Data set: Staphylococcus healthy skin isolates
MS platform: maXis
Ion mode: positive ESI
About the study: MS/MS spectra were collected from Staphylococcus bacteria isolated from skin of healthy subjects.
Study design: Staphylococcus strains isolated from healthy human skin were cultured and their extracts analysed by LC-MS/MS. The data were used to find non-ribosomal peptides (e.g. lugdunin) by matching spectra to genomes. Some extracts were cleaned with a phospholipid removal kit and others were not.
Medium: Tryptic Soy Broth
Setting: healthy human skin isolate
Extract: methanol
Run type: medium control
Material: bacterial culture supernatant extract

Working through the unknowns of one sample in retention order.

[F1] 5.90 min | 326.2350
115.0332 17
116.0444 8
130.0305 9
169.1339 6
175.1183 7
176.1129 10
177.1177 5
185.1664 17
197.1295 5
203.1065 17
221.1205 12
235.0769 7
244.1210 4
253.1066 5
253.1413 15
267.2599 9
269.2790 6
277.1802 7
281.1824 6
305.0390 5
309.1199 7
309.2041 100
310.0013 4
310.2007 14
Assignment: Tentative composition C18H32NO4+. This scan alone may not settle the call.
Assigned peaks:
- 310.2007 C17H28NO4+ (loss of CH4)
- 309.2041 C18H29O4+ (loss of NH3)
- 277.1802 C17H25O3+ (loss of CH7NO)
- 253.1413 C14H21O4+ (loss of C4H11N)

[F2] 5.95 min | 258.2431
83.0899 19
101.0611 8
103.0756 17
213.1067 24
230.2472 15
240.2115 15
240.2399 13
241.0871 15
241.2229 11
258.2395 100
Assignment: Tentative composition C15H32NO2+.

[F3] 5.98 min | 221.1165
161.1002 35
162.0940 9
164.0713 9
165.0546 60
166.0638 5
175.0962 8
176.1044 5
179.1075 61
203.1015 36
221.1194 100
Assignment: Likely formula C13H16O3 ([M+H]+, ion C13H17O3+). This scan alone may not settle the call.
Assigned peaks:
- 221.1194 precursor
- 179.1075 C11H15O2+ (loss of C2H2O)
- 165.0546 C9H9O3+ (loss of C4H8)

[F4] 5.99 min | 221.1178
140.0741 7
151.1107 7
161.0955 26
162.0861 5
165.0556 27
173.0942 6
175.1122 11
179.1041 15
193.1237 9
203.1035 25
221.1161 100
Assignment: Likely formula C13H16O3 ([M+H]+, ion C13H17O3+).
Assigned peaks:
- 221.1161 precursor
- 193.1237 C12H17O2+ (loss of CO)
- 175.1122 C12H15O+ (loss of CH2O2)
- 173.0942 C12H13O+ (loss of CH4O2)
- 165.0556 C9H9O3+ (loss of C4H8)
- 161.0955 C11H13O+ (loss of C2H4O2)
- 151.1107 C10H15O+ (loss of C3H2O2)

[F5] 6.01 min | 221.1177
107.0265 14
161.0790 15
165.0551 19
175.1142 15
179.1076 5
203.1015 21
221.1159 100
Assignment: Composition C13H17O3+; not identified further. This scan alone may not settle the call.

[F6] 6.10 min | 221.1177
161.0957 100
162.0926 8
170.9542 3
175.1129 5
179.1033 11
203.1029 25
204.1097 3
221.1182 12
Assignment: Tentative composition C13H17O3+. This scan alone may not settle the call.
Assigned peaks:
- 221.1182 precursor
- 175.1129 C12H15O+ (loss of CH2O2)
- 161.0957 C11H13O+ (loss of C2H4O2)

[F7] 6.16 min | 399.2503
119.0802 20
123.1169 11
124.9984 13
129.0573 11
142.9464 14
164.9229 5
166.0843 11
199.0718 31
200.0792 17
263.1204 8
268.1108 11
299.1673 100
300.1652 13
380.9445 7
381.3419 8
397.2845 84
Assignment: Tentative composition C18H40O7P+. Some main peaks are unassigned, so the spectrum may be mixed.

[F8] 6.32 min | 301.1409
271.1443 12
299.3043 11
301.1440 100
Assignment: Composition C16H22NaO4+; not identified further. This ion alone may not settle the call.

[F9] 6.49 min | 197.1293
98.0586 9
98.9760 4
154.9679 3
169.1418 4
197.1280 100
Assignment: Tentative composition C10H17N2O2+. This scan alone may not settle the call.

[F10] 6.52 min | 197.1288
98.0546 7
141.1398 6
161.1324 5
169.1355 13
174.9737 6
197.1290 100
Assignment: Tentative composition C10H17N2O2+. This scan alone may not settle the call.

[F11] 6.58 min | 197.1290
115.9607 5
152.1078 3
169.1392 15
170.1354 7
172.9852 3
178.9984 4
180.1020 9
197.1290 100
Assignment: Composition C10H17N2O2+; not identified further. This scan alone may not settle the call.

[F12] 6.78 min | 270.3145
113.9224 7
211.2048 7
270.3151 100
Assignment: Tentative composition C18H40N+. This scan alone may not settle the call.

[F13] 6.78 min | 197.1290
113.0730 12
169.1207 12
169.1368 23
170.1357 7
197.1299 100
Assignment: Composition C10H17N2O2+; not identified further. This scan alone may not settle the call.

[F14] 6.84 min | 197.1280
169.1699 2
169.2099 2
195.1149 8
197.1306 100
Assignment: Tentative composition C10H17N2O2+. This scan alone may not settle the call.

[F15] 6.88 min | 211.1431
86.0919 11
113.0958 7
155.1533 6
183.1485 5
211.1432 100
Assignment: Likely formula C11H18N2O2 ([M+H]+, ion C11H19N2O2+).
Ranked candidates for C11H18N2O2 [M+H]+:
- 0.08 CCCCC1NC(=O)C2CCCN2C1=O
- 0.06 Cyclo(proline-leucine), CC(C)CC1NC(=O)C2CCCN2C1=O
- 0.86 not listed
Assigned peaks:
- 211.1432 precursor
- 183.1485 C10H19N2O+ (loss of CO)
- 155.1533 C9H19N2+ (loss of C2O2)
- 113.0958 C7H13O+ (loss of C4H6N2O)

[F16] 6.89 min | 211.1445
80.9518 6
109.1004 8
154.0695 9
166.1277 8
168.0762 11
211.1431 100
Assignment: Tentative composition C11H19N2O2+. This scan alone may not settle the call.
